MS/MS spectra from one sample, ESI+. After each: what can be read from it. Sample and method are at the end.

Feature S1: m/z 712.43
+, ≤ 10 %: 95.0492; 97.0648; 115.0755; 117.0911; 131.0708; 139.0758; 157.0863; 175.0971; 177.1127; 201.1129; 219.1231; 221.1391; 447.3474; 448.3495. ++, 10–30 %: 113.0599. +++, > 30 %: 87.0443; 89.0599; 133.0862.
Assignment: Low-mass fragments fit 133.0862 C6H13O3+, 131.0708 C6H11O3+, 117.0911 C6H13O2+, 113.0599 C6H9O2+, 95.0492 C6H7O+, 89.0599 C4H9O2+, 87.0443 C4H7O2+. RT 4.7 min.

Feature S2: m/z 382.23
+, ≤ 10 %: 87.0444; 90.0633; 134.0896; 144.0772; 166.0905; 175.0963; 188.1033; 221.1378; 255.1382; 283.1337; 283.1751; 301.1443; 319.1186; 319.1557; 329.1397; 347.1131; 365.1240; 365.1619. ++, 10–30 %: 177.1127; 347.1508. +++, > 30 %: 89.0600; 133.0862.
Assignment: Low-mass fragments fit 144.0772 C5H10N3O2+, 133.0862 C6H13O3+, 89.0600 C4H9O2+. RT 5.0 min.

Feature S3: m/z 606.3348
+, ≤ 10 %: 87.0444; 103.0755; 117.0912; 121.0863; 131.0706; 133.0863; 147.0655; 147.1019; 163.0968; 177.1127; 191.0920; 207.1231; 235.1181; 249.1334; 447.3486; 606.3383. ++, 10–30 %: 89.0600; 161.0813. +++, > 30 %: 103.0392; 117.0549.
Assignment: Low-mass fragments fit 161.0813 C7H13O4+, 147.0655 C6H11O4+, 133.0863 C6H13O3+, 117.0549 C5H9O3+, 103.0392 C4H7O3+, 89.0600 C4H9O2+, 87.0444 C4H7O2+. RT 5.2 min.

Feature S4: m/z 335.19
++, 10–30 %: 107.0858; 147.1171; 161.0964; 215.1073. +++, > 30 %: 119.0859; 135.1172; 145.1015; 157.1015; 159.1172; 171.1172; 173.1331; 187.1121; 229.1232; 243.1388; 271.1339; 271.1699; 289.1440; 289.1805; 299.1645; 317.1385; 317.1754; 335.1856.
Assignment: Probably not a sample metabolite as such: calcium adduct ion, CaC18H31O3+. RT 6.5 min.

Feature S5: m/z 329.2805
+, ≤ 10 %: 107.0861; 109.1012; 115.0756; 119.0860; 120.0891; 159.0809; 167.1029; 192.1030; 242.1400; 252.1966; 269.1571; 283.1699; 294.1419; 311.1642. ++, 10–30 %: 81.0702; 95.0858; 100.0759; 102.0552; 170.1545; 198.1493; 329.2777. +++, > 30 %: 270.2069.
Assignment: Low-mass fragments fit 170.1545 C10H20NO+, 119.0860 C9H11+, 115.0756 C6H11O2+, 109.1012 C8H13+, 107.0861 C8H11+, 102.0552 C4H8NO2+, 100.0759 C5H10NO+, 95.0858 C7H11+, 81.0702 C6H9+. RT 6.7 min.

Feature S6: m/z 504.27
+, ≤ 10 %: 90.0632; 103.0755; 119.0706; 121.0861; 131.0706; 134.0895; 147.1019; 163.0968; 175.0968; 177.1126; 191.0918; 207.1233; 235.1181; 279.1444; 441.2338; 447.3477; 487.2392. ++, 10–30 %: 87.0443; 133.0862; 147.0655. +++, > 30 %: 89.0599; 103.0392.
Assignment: Low-mass fragments fit 147.0655 C6H11O4+, 133.0862 C6H13O3+, 131.0706 C6H11O3+, 103.0755 C5H11O2+, 103.0392 C4H7O3+, 89.0599 C4H9O2+, 87.0443 C4H7O2+. RT 4.2 min.

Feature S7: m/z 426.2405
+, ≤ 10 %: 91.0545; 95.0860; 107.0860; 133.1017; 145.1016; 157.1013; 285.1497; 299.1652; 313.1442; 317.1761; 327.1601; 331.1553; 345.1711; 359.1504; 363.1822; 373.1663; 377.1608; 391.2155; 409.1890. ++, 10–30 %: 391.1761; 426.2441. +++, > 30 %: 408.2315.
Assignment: Not annotated. RT 6.7 min.

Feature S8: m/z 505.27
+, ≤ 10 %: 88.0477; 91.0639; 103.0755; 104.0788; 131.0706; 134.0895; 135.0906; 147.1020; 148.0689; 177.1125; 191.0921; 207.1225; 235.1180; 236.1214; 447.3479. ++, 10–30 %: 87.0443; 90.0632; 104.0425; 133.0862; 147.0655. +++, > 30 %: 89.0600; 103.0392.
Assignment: Low-mass fragments fit 147.0655 C6H11O4+, 133.0862 C6H13O3+, 103.0755 C5H11O2+, 103.0392 C4H7O3+, 89.0600 C4H9O2+, 87.0443 C4H7O2+. RT 4.2 min.

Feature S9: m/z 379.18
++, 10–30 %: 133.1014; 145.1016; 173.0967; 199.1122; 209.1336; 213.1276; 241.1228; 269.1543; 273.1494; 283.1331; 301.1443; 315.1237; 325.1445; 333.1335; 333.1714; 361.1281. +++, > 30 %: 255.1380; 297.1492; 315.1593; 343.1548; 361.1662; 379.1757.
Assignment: Probably not a sample metabolite as such: calcium adduct ion, CaC16H34NO4Cl+. RT 5.7 min.

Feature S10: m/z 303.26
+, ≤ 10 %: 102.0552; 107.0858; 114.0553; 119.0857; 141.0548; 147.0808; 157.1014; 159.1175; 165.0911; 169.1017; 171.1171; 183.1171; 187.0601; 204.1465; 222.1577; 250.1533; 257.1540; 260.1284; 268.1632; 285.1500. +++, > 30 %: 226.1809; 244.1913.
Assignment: Low-mass fragments fit 102.0552 C4H8NO2+. RT 5.7 min.

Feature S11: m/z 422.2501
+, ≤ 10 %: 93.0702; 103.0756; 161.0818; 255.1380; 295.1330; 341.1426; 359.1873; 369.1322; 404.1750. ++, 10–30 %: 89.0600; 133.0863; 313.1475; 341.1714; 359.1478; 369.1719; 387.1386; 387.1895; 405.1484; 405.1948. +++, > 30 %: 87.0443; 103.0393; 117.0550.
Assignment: Low-mass fragments fit 133.0863 C6H13O3+, 117.0550 C5H9O3+, 103.0756 C5H11O2+, 103.0393 C4H7O3+, 93.0702 C7H9+, 89.0600 C4H9O2+, 87.0443 C4H7O2+. RT 5.8 min.

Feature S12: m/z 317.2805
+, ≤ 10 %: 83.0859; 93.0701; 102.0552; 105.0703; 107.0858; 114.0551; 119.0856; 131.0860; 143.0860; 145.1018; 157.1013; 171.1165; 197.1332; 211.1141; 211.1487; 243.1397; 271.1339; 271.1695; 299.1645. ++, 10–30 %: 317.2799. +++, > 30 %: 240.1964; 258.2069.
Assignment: Low-mass fragments fit 114.0551 C5H8NO2+, 102.0552 C4H8NO2+. RT 6.4 min.

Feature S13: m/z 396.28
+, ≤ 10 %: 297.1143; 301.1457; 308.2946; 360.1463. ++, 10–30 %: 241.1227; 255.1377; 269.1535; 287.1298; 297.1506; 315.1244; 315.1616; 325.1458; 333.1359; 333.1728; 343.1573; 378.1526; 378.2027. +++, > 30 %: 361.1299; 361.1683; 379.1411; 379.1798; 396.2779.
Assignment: Not annotated. RT 5.2 min.

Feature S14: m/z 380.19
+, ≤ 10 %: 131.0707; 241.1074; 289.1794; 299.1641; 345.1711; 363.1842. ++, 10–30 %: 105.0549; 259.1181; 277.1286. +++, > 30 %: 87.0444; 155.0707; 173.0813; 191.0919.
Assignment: Low-mass fragments fit 173.0813 C8H13O4+, 155.0707 C8H11O3+, 105.0549 C4H9O3+, 87.0444 C4H7O2+. RT 6.2 min.

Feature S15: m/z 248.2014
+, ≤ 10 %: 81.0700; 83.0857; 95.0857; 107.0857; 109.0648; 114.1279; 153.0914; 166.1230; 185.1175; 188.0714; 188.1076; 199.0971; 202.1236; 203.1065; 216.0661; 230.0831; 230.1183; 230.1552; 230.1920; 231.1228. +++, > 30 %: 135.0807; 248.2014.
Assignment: Low-mass fragments fit 166.1230 C10H16NO+, 135.0807 C9H11O+, 114.1279 C7H16N+, 107.0857 C8H11+, 83.0857 C6H11+. RT 5.8 min.

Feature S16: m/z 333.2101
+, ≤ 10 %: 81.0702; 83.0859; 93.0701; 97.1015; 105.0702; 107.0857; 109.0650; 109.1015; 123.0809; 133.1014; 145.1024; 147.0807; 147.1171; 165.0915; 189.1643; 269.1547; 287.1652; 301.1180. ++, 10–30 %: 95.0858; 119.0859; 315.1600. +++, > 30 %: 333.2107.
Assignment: Low-mass fragments fit 147.1171 C11H15+, 133.1014 C10H13+, 123.0809 C8H11O+, 119.0859 C9H11+, 109.1015 C8H13+, 109.0650 C7H9O+, 107.0857 C8H11+, 105.0702 C8H9+, 97.1015 C7H13+, 95.0858 C7H11+, 93.0701 C7H9+, 83.0859 C6H11+, 81.0702 C6H9+. RT 6.2 min.

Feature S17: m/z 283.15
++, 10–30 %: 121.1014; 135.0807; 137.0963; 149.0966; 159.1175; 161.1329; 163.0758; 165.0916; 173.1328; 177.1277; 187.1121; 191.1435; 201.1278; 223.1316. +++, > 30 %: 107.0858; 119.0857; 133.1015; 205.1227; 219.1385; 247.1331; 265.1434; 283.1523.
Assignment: Low-mass fragments fit 173.1328 C13H17+, 165.0916 C10H13O2+, 159.1175 C12H15+, 149.0966 C10H13O+, 133.1015 C10H13+, 121.1014 C9H13+, 119.0857 C9H11+, 107.0858 C8H11+. RT 6.0 min.

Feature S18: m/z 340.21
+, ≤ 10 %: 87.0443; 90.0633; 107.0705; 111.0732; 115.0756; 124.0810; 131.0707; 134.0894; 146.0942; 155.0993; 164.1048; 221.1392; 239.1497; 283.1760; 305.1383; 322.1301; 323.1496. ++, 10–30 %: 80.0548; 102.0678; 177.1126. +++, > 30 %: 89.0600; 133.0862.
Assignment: Low-mass fragments fit 133.0862 C6H13O3+, 89.0600 C4H9O2+, 87.0443 C4H7O2+. RT 4.8 min.

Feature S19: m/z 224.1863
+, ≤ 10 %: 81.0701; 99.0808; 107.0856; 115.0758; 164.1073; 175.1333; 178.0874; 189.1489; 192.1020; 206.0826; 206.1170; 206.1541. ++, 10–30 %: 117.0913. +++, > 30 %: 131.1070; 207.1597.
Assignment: No confident match or formula. RT 4.5 min.

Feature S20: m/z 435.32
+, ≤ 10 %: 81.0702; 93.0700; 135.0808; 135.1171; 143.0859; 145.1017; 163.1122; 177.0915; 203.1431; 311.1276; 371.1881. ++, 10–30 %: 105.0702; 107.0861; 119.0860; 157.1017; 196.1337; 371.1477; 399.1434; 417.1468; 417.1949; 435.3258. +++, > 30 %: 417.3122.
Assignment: Low-mass fragments fit 163.1122 C11H15O+, 157.1017 C12H13+, 145.1017 C11H13+, 143.0859 C11H11+, 135.1171 C10H15+, 135.0808 C9H11O+, 119.0860 C9H11+, 107.0861 C8H11+, 105.0702 C8H9+, 93.0700 C7H9+, 81.0702 C6H9+. RT 5.3 min.

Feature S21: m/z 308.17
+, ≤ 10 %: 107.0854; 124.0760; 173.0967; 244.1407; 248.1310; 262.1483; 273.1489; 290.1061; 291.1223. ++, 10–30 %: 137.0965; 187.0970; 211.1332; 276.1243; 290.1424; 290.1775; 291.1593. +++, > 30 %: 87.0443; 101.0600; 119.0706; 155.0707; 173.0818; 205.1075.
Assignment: Low-mass fragments fit 137.0965 C9H13O+, 124.0760 C7H10NO+, 119.0706 C5H11O3+, 107.0854 C8H11+, 101.0600 C5H9O2+, 87.0443 C4H7O2+. RT 6.2 min.

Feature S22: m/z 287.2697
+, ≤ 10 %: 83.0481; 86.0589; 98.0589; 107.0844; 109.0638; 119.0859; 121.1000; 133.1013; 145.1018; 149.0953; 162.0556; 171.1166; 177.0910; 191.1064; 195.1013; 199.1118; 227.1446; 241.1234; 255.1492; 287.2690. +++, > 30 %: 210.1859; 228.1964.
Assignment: Unassigned. RT 5.8 min.

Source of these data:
Source given for the study: environmental samples
MS platform: Q Exactive
Preparation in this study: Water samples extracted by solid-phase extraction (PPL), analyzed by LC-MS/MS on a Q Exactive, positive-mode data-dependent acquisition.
Setting: coral reef, Moorea
Material: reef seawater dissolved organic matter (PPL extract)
Extract: solid-phase extraction (PPL)
Data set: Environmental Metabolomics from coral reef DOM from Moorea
